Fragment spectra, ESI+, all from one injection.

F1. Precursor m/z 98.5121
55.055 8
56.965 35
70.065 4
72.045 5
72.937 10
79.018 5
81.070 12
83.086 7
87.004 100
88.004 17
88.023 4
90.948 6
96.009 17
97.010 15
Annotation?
Unknown. Elutes at 3.4 min.

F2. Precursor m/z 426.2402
70.065 18 C4H8N+
72.081 8 C4H10N+
81.070 8 C6H9+
86.096 56 C5H12N+
93.071 5 C7H9+
95.085 9 C7H11+
103.039 12 C4H7O3+
107.086 9 C8H11+
109.101 7 C8H13+
116.071 7 C5H10NO2+
120.081 100 C8H10N+
121.084 9
121.101 6 C9H13+
125.098 5
126.022 13
145.101 6 C11H13+
147.118 5
149.096 7 C10H13O+
165.091 27 C10H13O2+
177.094 5
187.113 6 C13H15O+
203.107 10 C13H15O2+
210.046 5
233.165 27 C14H21N2O+
261.160 8 C15H21N2O2+
267.153 10
283.168 7
301.179 9 C19H25O3+
What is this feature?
Ion C24H32N3O4+, likely [M+H]+ of C24H31N3O4; structure open. Elutes at 3.3 min.
Chance of each structure for C24H31N3O4 [M+H]+: 0.30 Leu-Phe-Phe, CC(C)CC(N)C(=O)NC(Cc1ccccc1)C(=O)NC(Cc1ccccc1)C(=O)O | 0.16 Phe-Leu-Phe, CC(C)CC(NC(=O)C(N)Cc1ccccc1)C(=O)NC(Cc1ccccc1)C(=O)O | 0.09 Phe-Phe-Leu, CC(C)CC(NC(=O)C(Cc1ccccc1)NC(=O)C(N)Cc1ccccc1)C(=O)O | 0.04 Phe-Ile-Phe, CCC(C)C(NC(=O)C(N)Cc1ccccc1)C(=O)NC(Cc1ccccc1)C(=O)O | 0.41 something else

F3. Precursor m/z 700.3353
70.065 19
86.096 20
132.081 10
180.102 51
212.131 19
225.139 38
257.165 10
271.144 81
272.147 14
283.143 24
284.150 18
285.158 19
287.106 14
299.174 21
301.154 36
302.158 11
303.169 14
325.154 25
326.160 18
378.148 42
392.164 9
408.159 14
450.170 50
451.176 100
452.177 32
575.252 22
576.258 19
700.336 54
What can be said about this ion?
Low-mass fragments fit 132.081 C9H10N+, 86.096 C5H12N+, 70.065 C4H8N+. Possible markers: 86.096 (leucine or isoleucine immonium), 70.065 (proline immonium). Elutes at 3.2 min.

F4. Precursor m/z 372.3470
69.070 2 C5H9+
70.065 8 C4H8N+
72.081 2 C4H10N+
81.070 4 C6H9+
83.086 2 C6H11+
86.096 8 C5H12N+
95.086 3 C7H11+
107.086 3 C8H11+
109.101 3 C8H13+
121.101 3 C9H13+
124.076 5 C7H10NO+
126.022 7
126.092 3 C7H12NO+
130.065 3
131.086 2 C10H11+
133.103 2
135.117 2 C10H15+
145.101 2 C11H13+
147.117 2 C11H15+
149.096 2 C10H13O+
159.119 2
187.148 2 C14H19+
200.201 4 C12H26NO+
201.127 2
218.212 2 C12H28NO2+
232.097 5
247.169 2
372.347 100 precursor
Annotation?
Ion formula probably C22H46NO3+. Elutes at 3.2 min.

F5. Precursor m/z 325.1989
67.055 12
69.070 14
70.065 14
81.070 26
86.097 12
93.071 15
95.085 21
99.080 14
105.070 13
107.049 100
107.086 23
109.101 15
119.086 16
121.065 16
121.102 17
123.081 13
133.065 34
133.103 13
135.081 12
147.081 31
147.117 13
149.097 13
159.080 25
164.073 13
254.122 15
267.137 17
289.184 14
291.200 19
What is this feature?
Low-mass fragments fit 147.117 C11H15+, 121.102 C9H13+, 119.086 C9H11+, 109.101 C8H13+, 107.086 C8H11+, 105.070 C8H9+, 95.085 C7H11+, 93.071 C7H9+, 86.097 C5H12N+, 81.070 C6H9+, 70.065 C4H8N+, 69.070 C5H9+, 67.055 C5H7+. Elutes at 3.3 min.

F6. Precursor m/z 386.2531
69.070 17 C5H9+
70.065 37
72.082 29
81.070 24 C6H9+
86.096 100
93.070 25 C7H9+
95.086 28 C7H11+
99.082 18
105.070 19 C8H9+
107.086 52 C8H11+
109.101 22 C8H13+
116.071 30
119.087 28
121.101 23 C9H13+
126.024 31
133.103 23
135.082 21
135.119 17
147.082 18
157.101 21 C12H13+
159.117 21 C12H15+
167.109 19
233.157 18
305.174 30 C18H25O4+ loss of C2H11NO2
315.201 23
333.213 21
368.153 18
369.242 27
Best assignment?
Ion formula C20H36NO6+; adduct and structure open. Likely class: Prenol lipids. A better scan would help confirm this. Elutes at 3.2 min.

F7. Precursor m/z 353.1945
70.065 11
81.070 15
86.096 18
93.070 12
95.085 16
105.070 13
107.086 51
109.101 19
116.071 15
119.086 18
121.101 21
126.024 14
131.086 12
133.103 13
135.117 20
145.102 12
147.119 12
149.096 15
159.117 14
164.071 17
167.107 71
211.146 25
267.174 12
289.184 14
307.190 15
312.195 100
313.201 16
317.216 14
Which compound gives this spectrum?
Mass differences fit CH2O2 to 307.190. Low-mass fragments fit 159.117 C12H15+, 145.102 C11H13+, 135.117 C10H15+, 131.086 C10H11+, 121.101 C9H13+, 119.086 C9H11+, 116.071 C5H10NO2+, 109.101 C8H13+, 107.086 C8H11+, 105.070 C8H9+, 95.085 C7H11+, 93.070 C7H9+, 86.096 C5H12N+, 81.070 C6H9+, 70.065 C4H8N+. Possible markers: 86.096 (leucine or isoleucine immonium). Elutes at 3.3 min.

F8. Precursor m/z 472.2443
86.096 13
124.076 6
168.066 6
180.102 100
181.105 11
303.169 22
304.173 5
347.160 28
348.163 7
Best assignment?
Low-mass fragments fit 86.096 C5H12N+. Formula candidates: C25H34N3O6+ (88% of fragment height). Elutes at 3.3 min.

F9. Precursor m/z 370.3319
60.045 1 C2H6NO+
69.070 1 C5H9+
72.081 1 C4H10N+
81.070 2 C6H9+
86.096 6 C5H12N+
93.070 2 C7H9+
95.085 3 C7H11+
105.070 1 C8H9+
107.086 2 C8H11+
109.101 1 C8H13+
119.086 1 C9H11+
121.101 1 C9H13+
126.092 1 C7H12NO+
133.103 1
145.101 2 C11H13+
146.118 1 C7H16NO2+
147.117 1 C11H15+
157.103 1
159.117 2 C12H15+
197.133 1
199.184 2
200.201 4 C12H26NO+
211.148 1
216.196 4 C12H26NO2+
227.177 1
299.200 1
353.248 5
370.332 100 precursor
What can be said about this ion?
Ion formula probably C22H44NO3+. Elutes at 3.4 min.

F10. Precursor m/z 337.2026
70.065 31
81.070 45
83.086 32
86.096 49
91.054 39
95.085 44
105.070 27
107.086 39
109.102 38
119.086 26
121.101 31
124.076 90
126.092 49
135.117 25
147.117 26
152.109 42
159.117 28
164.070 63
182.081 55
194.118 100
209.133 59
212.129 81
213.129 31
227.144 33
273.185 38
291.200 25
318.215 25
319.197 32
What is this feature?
Low-mass fragments fit 159.117 C12H15+, 147.117 C11H15+, 135.117 C10H15+, 121.101 C9H13+, 119.086 C9H11+, 107.086 C8H11+, 105.070 C8H9+, 95.085 C7H11+, 91.054 C7H7+, 86.096 C5H12N+, 83.086 C6H11+, 81.070 C6H9+, 70.065 C4H8N+. Possible markers: 91.054 (benzyl or tropylium), 86.096 (leucine or isoleucine immonium), 70.065 (proline immonium). Elutes at 3.2 min.

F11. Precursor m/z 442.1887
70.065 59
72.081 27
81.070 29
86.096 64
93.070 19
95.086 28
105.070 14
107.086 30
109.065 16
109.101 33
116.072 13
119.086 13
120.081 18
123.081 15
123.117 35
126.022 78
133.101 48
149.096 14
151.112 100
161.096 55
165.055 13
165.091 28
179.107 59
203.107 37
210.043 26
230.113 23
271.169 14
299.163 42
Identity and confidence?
Low-mass fragments fit 133.101 C10H13+, 123.117 C9H15+, 120.081 C8H10N+, 119.086 C9H11+, 109.101 C8H13+, 107.086 C8H11+, 105.070 C8H9+, 95.086 C7H11+, 93.070 C7H9+, 86.096 C5H12N+, 81.070 C6H9+, 72.081 C4H10N+, 70.065 C4H8N+. Possible markers: 120.081 (phenylalanine immonium), 86.096 (leucine or isoleucine immonium), 70.065 (proline immonium). Formula candidates: C21H32NO7S+ (100% of fragment height). Elutes at 3.2 min.

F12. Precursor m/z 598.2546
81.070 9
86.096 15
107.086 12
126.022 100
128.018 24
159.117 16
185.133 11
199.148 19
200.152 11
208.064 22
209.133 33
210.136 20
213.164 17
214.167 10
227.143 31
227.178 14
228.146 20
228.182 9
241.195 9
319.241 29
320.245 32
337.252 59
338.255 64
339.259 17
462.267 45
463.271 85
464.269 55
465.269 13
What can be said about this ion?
Low-mass fragments fit 159.117 C12H15+, 107.086 C8H11+, 86.096 C5H12N+, 81.070 C6H9+. Elutes at 3.2 min.

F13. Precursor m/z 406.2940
70.066 2 C4H8N+
81.071 4 C6H9+
86.097 5 C5H12N+
93.071 3
95.087 6
105.071 3
107.087 4
109.103 3
119.086 3 C9H11+
121.103 4
126.024 3
131.086 2 C10H11+
133.101 3 C10H13+
135.119 4
145.103 4
147.119 4
157.104 4
159.119 5
161.135 3
211.149 2 C16H19+
335.236 3 C24H31O+ loss of H9NO3
353.247 10 C24H33O2+ loss of 2 H2O + NH3
354.250 2
370.277 4
371.266 6
388.285 38 C24H38NO3+ loss of H2O
389.289 12
406.295 100 precursor
Annotation?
Ion formula C24H40NO4+; adduct and structure open. A better scan would help confirm this. Elutes at 3.4 min.

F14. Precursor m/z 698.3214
70.065 8 C4H8N+
72.081 4 C4H10N+
86.096 11 C5H12N+
120.081 6 C8H10N+
180.102 21 C10H14NO2+
225.139 13
257.165 5 C16H21N2O+
271.144 12
283.143 24
284.150 14
285.158 7
287.105 5
299.138 5
301.154 24
302.158 5
303.169 9 C17H23N2O3+
325.154 16
378.148 6
390.147 4
408.159 10 C19H26N3O5S+
410.174 5
450.169 100 C21H28N3O6S+
451.174 35
452.169 6 C25H26NO7+
573.237 12 C28H37N4O7S+
574.242 8 C33H36NO8+
575.250 5
698.322 20 precursor
Annotation?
Ion C35H48N5O8S+, likely [M+H]+ of C35H47N5O8S; structure open. Elutes at 3.3 min.

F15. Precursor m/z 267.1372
107.049 100 C7H7O+
108.052 9
121.065 9 C8H9O+
133.065 31 C9H9O+
147.081 19 C10H11O+
159.080 16 C11H11O+
173.096 6 C12H13O+ loss of C6H6O
267.137 23 precursor
Which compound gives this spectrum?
Ion C18H19O2+, likely [M+H]+ of C18H18O2; structure open. Elutes at 3.3 min.
Chance of each structure for C18H18O2 [M+H]+: 0.08 4b,5,6,10b,11,12-hexahydrochrysene-2,8-diol, Oc1ccc2c(c1)CCC1c3ccc(O)cc3CCC21 | 0.05 Oc1ccc2c(c1)CCC1(C2)Cc2ccc(O)cc2C1 | 0.04 Oc1ccc2c(c1)CC1(CC2)Cc2ccc(O)cc2C1 | 0.83 something else

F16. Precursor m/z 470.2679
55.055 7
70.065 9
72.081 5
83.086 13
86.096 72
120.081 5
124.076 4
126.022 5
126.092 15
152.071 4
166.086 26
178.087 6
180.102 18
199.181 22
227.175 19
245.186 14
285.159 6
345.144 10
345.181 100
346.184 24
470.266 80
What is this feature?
Low-mass fragments fit 86.096 C5H12N+, 83.086 C6H11+, 70.065 C4H8N+, 55.055 C4H7+. Possible markers: 86.096 (leucine or isoleucine immonium). Elutes at 3.2 min.

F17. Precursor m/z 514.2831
86.096 9 C5H12N+
107.085 9 C8H11+
126.022 100 C2H8NO3S+
130.050 9 C5H8NO3+
133.101 10 C10H13+
159.117 10 C12H15+
185.133 9 C14H17+
199.148 12 C15H19+
208.064 21 C7H14NO4S+
209.133 11 C16H17+
211.148 11 C16H19+
213.164 11 C16H21+
225.164 11 C17H21+
227.143 14 C16H19O+
229.158 11 C16H21O+
243.174 12 C17H23O+
317.226 10 C24H29+
319.241 8 C24H31+
335.236 34 C24H31O+
336.240 8
337.252 15 C24H33O+
353.247 39 C24H33O2+
354.251 11
460.251 10 C26H38NO4S+ loss of 3 H2O
462.267 22
478.262 32 C26H40NO5S+ loss of 2 H2O
479.266 11
496.273 10 C26H42NO6S+ loss of H2O
What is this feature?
Tentatively 7-oxo-taurodeoxycholate, CC(CCC(=O)NCCS(=O)(=O)O)C1CCC2C3C(=O)CC4CC(O)CCC4(C)C3CC(O)C12C (C26H43NO7S, [M+H]+). Likely class: Steroids and steroid derivatives. Elutes at 3.3 min.
Chance of each structure for C26H43NO7S [M+H]+: 0.51 7-oxo-taurodeoxycholate, CC(CCC(=O)NCCS(=O)(=O)O)C1CCC2C3C(=O)CC4CC(O)CCC4(C)C3CC(O)C12C | 0.49 something else

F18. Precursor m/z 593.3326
285.159 7 C17H21N2O2+
343.165 40 C19H23N2O4+
344.172 100 C19H24N2O4+•
345.176 23
468.249 9 C26H34N3O5+
469.255 8
593.333 18 precursor
Best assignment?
Ion C33H45N4O6+, likely [M+H]+ of C33H44N4O6; structure open. Elutes at 3.3 min.
Chance of each structure for C33H44N4O6 [M+H]+: 0.16 CCC1=C(C)C(Cc2[nH]c(C=C3N=C(CC4NC(=O)C(C)C4CC)C(C)=C3CCC(=O)O)c(CCC(=O)O)c2C)NC1=O (in silico) | 0.84 something else

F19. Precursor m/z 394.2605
70.066 19
72.081 26
81.070 34 C6H9+
85.065 31 C5H9O+
86.096 83
93.070 32 C7H9+
95.086 46 C7H11+
105.071 22
107.051 19
107.086 49 C8H11+
109.101 45 C8H13+
119.087 22
120.081 36
121.101 30 C9H13+
124.077 20
126.022 100
133.101 27 C10H13+
145.103 24
147.117 28 C11H15+
149.133 24 C11H17+
205.159 38 C14H21O+
267.174 46 C19H23O+
269.194 23
272.132 20
285.188 21
331.191 42 C20H27O4+ loss of C2H9NO
377.291 20
378.177 30
What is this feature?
Ion formula probably C22H36NO5+. A better scan would help confirm this. Elutes at 3.4 min.

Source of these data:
Species: Mus musculus
Mass spectrometer: Q-Exactive
Study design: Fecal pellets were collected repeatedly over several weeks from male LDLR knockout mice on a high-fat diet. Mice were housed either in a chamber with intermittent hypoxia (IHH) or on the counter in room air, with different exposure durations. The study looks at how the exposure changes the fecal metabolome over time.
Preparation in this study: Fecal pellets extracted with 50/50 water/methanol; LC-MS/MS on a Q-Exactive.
Latitude and longitude as deposited: 32.84 N, 117.26 W
Cage: 4
Time: collection 2
Genotype: LDLR knockout
Extract: 50/50 water/methanol
Dose: 8 weeks
Medium: high-fat diet
Material: feces
Treatment: room air control
Setting: On counter
Dataset: Mouse Fecal Metabolites
Keywords: Mouse, Fecal, Feces
Repository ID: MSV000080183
